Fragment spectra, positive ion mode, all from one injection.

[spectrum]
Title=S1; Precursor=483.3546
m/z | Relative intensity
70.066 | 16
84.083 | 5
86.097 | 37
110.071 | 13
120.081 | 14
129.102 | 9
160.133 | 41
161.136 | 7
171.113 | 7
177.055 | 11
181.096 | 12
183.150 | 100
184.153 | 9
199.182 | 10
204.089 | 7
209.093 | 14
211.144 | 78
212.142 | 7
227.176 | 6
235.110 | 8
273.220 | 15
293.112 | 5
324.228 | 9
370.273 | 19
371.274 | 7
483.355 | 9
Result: Ion formula probably C25H47N4O5+. RT 277 s.
Fragment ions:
  70.066 C4H8N+
  86.097 C5H12N+
  110.071 C5H8N3+
  160.133 C8H18NO2+
  171.113 C8H15N2O2+
  177.055 C10H9O3+
  183.150 C10H19N2O+
  199.182 C11H23N2O+
  209.093 C10H13N2O3+
  211.144 C11H19N2O2+
  227.176 C12H23N2O2+
  273.220 C17H27N3+•
  324.228 C17H30N3O3+ (loss of C8H17NO2)
  483.355 C25H47N4O5+ precursor

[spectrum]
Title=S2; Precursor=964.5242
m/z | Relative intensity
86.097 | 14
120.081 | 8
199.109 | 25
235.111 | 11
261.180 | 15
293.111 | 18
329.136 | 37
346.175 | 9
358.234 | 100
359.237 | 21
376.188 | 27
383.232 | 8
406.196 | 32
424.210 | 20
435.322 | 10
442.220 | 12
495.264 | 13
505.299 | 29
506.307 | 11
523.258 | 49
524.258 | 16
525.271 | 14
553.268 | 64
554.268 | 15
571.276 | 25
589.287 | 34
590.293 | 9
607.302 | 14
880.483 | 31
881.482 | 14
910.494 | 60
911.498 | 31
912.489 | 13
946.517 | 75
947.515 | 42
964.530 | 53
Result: Precursor loses H2O to 946.517, 3 H2O to 910.494. By mass alone: 86.097 C5H12N+. No formula scored well. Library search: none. RT 278 s.

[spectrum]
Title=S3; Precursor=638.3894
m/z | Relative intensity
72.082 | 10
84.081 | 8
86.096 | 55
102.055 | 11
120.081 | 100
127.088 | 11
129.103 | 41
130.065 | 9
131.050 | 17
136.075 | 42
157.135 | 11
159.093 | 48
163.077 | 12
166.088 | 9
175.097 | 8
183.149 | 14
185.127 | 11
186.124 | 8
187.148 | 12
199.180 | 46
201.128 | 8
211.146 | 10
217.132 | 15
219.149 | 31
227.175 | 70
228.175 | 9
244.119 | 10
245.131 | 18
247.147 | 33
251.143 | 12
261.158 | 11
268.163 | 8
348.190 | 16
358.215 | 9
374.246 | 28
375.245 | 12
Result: Ion C35H52N5O6+, likely [M+H]+ of C35H51N5O6; structure open. This scan alone may not settle the call. RT 279 s.
Fragment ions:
  84.081 C5H10N+
  86.096 C5H12N+
  102.055 C4H8NO2+
  127.088 C6H11N2O+
  130.065 C9H8N+
  131.050 C9H7O+
  136.075 C8H10NO+
  157.135 C8H17N2O+
  163.077 C10H11O2+
  175.097 C8H15O4+
  183.149 C10H19N2O+
  186.124 C8H16N3O2+
  187.148 C14H19+
  199.180 C11H23N2O+
  201.128 C14H17O+
  219.149 C13H19N2O+
  227.175 C12H23N2O2+
  228.175 C16H22N+
  251.143 C18H19O+
  268.163 C8H22N5O5+
  374.246 C21H32N3O3+
  375.245 C25H31N2O+

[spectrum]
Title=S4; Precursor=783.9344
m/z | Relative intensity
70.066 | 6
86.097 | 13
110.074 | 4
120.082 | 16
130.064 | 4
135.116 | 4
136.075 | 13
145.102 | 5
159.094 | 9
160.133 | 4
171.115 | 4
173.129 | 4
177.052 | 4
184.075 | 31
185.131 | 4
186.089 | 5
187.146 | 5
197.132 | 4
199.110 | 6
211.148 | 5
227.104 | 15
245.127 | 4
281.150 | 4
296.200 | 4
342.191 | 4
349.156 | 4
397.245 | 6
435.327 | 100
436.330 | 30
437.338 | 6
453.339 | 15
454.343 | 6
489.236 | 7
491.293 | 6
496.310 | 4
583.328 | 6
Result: By mass alone: 145.102 C11H13+, 86.097 C5H12N+, 70.066 C4H8N+. No formula scored well. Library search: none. RT 279 s.

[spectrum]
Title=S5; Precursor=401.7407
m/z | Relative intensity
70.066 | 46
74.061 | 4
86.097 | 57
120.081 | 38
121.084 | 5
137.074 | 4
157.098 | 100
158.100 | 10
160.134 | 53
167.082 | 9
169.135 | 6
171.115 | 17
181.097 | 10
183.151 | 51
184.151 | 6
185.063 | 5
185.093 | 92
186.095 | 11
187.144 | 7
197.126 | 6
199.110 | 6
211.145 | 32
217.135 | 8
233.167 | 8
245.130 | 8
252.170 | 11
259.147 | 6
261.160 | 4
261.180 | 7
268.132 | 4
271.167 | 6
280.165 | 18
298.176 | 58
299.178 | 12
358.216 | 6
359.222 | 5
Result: By mass alone: 167.082 C8H11N2O2+, 160.134 C8H18NO2+, 157.098 C7H13N2O2+, 86.097 C5H12N+, 70.066 C4H8N+. Often a marker: 86.097 (leucine or isoleucine immonium), 70.066 (proline immonium); isomers are possible. No formula scored well. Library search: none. RT 281 s.

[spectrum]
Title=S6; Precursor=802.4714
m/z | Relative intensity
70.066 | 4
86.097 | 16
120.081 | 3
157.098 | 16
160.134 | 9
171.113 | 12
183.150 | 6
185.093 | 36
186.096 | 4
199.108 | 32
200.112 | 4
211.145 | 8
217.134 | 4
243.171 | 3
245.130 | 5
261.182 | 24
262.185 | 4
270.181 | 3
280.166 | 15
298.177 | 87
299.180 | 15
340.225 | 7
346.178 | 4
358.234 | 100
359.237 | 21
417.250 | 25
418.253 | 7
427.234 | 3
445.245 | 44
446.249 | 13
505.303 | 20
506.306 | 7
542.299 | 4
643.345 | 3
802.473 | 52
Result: By mass alone: 171.113 C8H15N2O2+, 160.134 C8H18NO2+, 157.098 C7H13N2O2+, 86.097 C5H12N+. Often a marker: 86.097 (leucine or isoleucine immonium); isomers are possible. No formula scored well. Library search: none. RT 282 s.

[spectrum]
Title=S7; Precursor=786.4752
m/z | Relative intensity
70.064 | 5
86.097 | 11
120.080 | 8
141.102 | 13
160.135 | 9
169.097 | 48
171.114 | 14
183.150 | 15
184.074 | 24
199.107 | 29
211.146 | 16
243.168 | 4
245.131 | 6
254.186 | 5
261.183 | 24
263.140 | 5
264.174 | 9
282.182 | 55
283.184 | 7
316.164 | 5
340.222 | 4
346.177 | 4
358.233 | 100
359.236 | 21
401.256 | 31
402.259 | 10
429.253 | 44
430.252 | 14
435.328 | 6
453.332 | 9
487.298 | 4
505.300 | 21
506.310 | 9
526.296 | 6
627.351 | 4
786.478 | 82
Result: By mass alone: 86.097 C5H12N+. No formula scored well. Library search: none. RT 285 s.

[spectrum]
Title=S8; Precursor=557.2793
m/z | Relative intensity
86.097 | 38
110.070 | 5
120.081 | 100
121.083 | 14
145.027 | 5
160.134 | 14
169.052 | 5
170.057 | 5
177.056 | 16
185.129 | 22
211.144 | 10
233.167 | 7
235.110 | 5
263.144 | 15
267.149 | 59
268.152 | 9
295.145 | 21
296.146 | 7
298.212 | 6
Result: By mass alone: 160.134 C8H18NO2+, 86.097 C5H12N+. Often a marker: 86.097 (leucine or isoleucine immonium); isomers are possible. No formula scored well. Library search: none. RT 285 s.

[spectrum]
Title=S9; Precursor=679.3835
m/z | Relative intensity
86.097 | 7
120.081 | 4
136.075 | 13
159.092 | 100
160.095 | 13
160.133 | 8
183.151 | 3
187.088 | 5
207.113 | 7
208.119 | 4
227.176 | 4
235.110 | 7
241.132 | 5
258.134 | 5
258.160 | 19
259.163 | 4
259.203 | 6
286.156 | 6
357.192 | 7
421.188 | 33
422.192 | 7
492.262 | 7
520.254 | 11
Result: By mass alone: 160.133 C8H18NO2+, 159.092 C10H11N2+, 86.097 C5H12N+. Often a marker: 159.092 (tryptophan immonium); isomers are possible. No formula scored well. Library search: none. RT 289 s.

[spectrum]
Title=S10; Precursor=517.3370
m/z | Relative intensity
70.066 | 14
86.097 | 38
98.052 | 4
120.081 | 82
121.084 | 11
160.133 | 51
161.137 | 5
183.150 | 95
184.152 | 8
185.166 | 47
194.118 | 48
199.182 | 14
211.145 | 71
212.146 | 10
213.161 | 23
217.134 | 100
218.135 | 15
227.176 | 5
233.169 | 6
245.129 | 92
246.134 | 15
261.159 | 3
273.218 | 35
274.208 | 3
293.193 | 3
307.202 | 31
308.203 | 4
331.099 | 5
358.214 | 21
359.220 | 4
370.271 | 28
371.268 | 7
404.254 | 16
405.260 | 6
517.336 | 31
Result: By mass alone: 86.097 C5H12N+, 70.066 C4H8N+. Often a marker: 86.097 (leucine or isoleucine immonium); isomers are possible. No formula scored well. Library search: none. RT 289 s.

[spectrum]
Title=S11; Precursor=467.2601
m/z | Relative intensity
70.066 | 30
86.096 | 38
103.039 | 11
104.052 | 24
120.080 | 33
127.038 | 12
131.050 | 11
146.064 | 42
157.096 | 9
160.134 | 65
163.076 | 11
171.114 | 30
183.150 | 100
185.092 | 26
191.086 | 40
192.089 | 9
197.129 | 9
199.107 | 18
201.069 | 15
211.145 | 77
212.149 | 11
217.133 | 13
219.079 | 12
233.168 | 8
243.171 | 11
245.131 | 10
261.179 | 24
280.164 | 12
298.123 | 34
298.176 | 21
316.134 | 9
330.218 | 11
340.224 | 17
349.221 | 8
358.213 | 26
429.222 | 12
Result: By mass alone: 160.134 C8H18NO2+, 103.039 C4H7O3+, 86.096 C5H12N+, 70.066 C4H8N+. Often a marker: 86.096 (leucine or isoleucine immonium), 70.066 (proline immonium); isomers are possible. No formula scored well. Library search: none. RT 290 s.

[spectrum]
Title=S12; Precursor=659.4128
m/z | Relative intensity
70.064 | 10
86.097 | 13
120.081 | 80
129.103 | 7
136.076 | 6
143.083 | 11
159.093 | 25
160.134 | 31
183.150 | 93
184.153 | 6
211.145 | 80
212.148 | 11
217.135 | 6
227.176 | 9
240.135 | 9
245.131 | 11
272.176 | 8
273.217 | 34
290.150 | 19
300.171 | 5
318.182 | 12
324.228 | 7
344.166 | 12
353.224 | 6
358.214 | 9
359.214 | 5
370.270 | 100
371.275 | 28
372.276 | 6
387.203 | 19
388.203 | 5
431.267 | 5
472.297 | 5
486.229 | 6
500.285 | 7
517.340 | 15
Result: Ion formula probably C34H55N6O7+. RT 291 s.
Fragment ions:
  86.097 C5H12N+
  136.076 C8H10NO+
  160.134 C8H18NO2+
  183.150 C10H19N2O+
  211.145 C11H19N2O2+
  217.135 C13H17N2O+
  227.176 C12H23N2O2+
  240.135 C11H18N3O3+
  272.176 C16H22N3O+
  273.217 C14H29N2O3+
  290.150 C15H20N3O3+
  300.171 C17H22N3O2+
  318.182 C17H24N3O3+
  324.228 C17H30N3O3+
  344.166 C23H22NO2+
  353.224 C22H29N2O2+
  358.214 C20H28N3O3+
  359.214 C24H27N2O+
  370.270 C19H36N3O4+
  387.203 C20H27N4O4+
  431.267 C23H35N4O4+
  517.340 C28H45N4O5+ (loss of C6H10N2O2)
Structure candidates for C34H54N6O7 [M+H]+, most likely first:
  CC(C)CC(NC(=O)C1CCCN1)C(=O)NC(CO)C(=O)NC(Cc1ccccc1)C(=O)NC(CC(C)C)C(=O)NC(C=O)C(C)C: 0.08
  CC(C)CC(NC(=O)C(CC(C)C)NC(=O)C1CCCN1C(=O)C(N)Cc1ccccc1)C(=O)NC(C)C(=O)NC(C(=O)O)C(C)C (in silico): 0.05
  not listed: 0.87

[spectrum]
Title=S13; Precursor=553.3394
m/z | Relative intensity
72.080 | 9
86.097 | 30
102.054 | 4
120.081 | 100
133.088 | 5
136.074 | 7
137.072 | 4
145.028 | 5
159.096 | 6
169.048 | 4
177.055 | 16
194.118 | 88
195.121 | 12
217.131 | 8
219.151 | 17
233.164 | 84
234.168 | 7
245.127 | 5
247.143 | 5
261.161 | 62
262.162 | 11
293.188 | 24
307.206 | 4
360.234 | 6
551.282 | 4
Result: Ion C31H45N4O5+, likely [M+H]+ of C31H44N4O5; structure open. RT 295 s.
Fragment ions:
  72.080 C4H10N+
  86.097 C5H12N+
  137.072 C7H9N2O+
  145.028 C9H5O2+
  177.055 C10H9O3+
  194.118 C11H16NO2+
  233.164 C14H21N2O+
  261.161 C15H21N2O2+
  293.188 C19H23N3+•
  307.206 C22H27O+
  360.234 C25H30NO+ (loss of C6H15N3O4)
Structure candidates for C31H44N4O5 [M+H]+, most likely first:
  COC(=O)C(Cc1ccccc1)NC(=O)C(CC(C)C)NC(=O)C(Cc1ccccc1)NC(=O)CCCCCN: 0.43
  CCC(C)(C)OC(=O)NC(Cc1ccccc1)C(=O)NC(Cc1ccccc1)C(=O)NC(CC(C)C)C(=O)NC: 0.03
  CCCCCC(CC(=O)NOCc1ccccc1)C(=O)NC(CC(C)C)C(=O)NC(Cc1ccccc1)C(N)=O: 0.03
  not listed: 0.51

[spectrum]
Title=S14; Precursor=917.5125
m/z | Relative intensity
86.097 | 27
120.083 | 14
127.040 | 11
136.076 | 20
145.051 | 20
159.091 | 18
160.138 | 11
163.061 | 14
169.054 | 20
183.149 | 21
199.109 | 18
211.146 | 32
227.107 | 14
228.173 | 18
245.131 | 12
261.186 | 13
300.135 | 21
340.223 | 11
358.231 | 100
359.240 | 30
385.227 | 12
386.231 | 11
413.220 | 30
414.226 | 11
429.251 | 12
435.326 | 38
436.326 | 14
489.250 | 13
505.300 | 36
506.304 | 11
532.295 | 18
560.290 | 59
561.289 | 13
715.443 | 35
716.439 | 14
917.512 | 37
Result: By mass alone: 159.091 C10H11N2+, 127.040 C6H7O3+, 86.097 C5H12N+. Often a marker: 159.091 (tryptophan immonium), 86.097 (leucine or isoleucine immonium); isomers are possible. No formula scored well. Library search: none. RT 295 s.

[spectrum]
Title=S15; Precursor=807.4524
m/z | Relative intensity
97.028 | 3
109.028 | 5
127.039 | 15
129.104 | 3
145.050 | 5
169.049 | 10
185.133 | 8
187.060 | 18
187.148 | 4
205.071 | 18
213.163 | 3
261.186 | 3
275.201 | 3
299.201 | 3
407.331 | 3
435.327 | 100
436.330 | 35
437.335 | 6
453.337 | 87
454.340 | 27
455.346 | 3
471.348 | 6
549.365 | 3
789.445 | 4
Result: Ion formula probably C43H67O14+. RT 299 s.
Fragment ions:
  109.028 C6H5O2+
  127.039 C6H7O3+
  145.050 C6H9O4+
  169.049 C8H9O4+
  185.133 C14H17+
  187.060 C8H11O5+
  205.071 C8H13O6+
  435.327 C30H43O2+
  453.337 C30H45O3+
  471.348 C30H47O4+

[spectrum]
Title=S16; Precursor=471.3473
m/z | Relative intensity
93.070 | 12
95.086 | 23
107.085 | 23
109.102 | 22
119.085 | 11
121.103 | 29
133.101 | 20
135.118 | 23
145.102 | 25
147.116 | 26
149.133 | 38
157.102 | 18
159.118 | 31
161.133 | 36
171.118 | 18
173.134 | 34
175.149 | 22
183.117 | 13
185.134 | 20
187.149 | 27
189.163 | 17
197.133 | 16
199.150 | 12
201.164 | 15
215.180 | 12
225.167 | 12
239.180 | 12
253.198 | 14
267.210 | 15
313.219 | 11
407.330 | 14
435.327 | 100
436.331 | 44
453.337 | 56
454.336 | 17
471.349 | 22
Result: Ion C30H47O4+, likely [M+H]+ of C30H46O4; structure open. RT 300 s.
Fragment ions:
  93.070 C7H9+
  95.086 C7H11+
  109.102 C8H13+
  119.085 C9H11+
  133.101 C10H13+
  135.118 C10H15+
  145.102 C11H13+
  149.133 C11H17+
  157.102 C12H13+
  159.118 C12H15+
  161.133 C12H17+
  171.118 C13H15+
  173.134 C13H17+
  175.149 C13H19+
  183.117 C14H15+
  185.134 C14H17+
  187.149 C14H19+
  197.133 C15H17+
  201.164 C15H21+
  215.180 C16H23+
  239.180 C18H23+
  267.210 C20H27+
  407.330 C29H43O+ (loss of CH2O2 + H2O)
  435.327 C30H43O2+ (loss of 2 H2O)
  453.337 C30H45O3+ (loss of H2O)
  471.349 C30H47O4+ precursor

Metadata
Source given for the study: food metagenome
MS platform: maXis
Preparation in this study: Foods extracted in ethanol; C18 reversed-phase UHPLC on a Bruker maXis Impact, positive polarity LC-MS/MS.
Sample metadata: extract: ethanol; material: food; dose: 1x dilution; method: C18 RP-UHPLC, positive mode, maXis Impact
Study: FOOD Project - Plate 1
MassIVE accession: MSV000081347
